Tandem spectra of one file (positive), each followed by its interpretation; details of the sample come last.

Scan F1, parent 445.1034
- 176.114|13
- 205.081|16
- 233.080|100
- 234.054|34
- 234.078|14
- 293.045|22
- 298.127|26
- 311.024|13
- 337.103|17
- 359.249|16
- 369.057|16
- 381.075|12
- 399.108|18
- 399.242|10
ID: Tentative composition C20H22NaO10+. Another ion of the same compound would help confirm this. RT 1.8 min.
Peak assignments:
m/z 205.081 C10H14NaO3+
m/z 337.103 C18H18NaO5+ (C2H4O5 lost)
m/z 381.075 C15H18NaO10+ (C5H4 lost)
m/z 399.108 C19H20NaO8+ (CH2O2 lost)

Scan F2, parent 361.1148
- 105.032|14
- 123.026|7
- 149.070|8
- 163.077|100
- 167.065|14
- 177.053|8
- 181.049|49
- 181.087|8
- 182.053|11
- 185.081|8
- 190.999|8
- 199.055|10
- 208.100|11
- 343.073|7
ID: Candidate ion formulas, none certain: C14H22N2O7P+ (89% of fragment height). RT 2.2 min.

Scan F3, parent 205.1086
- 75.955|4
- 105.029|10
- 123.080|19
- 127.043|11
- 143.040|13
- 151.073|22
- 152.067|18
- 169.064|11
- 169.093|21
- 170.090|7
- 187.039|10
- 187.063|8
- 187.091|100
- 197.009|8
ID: Tentative composition C9H17O5+. A better scan would help confirm this. Some main peaks are unassigned, so the spectrum may be mixed. RT 2.2 min.

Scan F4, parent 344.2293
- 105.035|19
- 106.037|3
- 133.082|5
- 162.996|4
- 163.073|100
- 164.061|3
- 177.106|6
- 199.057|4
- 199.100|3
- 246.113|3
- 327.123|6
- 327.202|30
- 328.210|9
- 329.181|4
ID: Likely heptaethylene glycol, OCCOCCOCCOCCOCCOCCOCCO (C14H30O8, [M+NH4]+). A better scan would help confirm this. RT 2.3 min.
Peak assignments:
m/z 105.035 C7H5O+
m/z 163.073 C10H11O2+ (C4H23NO6 lost)
m/z 327.202 C14H31O8+ (NH3 lost)
Ranked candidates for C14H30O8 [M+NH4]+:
heptaethylene glycol, OCCOCCOCCOCCOCCOCCOCCO: 89%
other: 11%

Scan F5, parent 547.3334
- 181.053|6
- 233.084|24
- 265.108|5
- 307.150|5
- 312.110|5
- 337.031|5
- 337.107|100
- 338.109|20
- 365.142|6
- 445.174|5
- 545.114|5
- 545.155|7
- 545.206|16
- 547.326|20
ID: Tentative composition C24H51O13+. A better scan would help confirm this. Some main peaks are unassigned, so the spectrum may be mixed. RT 2.9 min.

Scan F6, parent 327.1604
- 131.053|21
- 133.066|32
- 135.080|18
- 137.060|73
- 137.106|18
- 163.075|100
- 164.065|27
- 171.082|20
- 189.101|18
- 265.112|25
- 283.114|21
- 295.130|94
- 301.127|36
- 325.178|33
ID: Tentative composition C20H23O4+. RT 3.0 min.

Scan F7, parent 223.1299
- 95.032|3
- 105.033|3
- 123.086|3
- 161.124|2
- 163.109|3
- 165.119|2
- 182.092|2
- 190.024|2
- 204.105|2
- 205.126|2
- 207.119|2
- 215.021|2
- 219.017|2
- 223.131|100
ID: Tentative composition C13H19O3+. A better scan would help confirm this. RT 3.0 min.

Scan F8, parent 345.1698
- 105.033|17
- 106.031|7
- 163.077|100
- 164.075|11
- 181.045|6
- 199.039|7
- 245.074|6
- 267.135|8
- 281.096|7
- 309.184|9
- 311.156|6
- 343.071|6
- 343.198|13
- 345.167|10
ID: Ion formula C20H25O5+; adduct and structure open. A better scan would help confirm this. Some main peaks are unassigned, so the spectrum may be mixed. RT 3.0 min.

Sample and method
Source given for the study: environmental samples
MS platform: maXis
Material: soil swab near human cadaver
Method: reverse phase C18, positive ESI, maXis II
Setting: temperate forest facility
Treatment: cadaver decomposition
Data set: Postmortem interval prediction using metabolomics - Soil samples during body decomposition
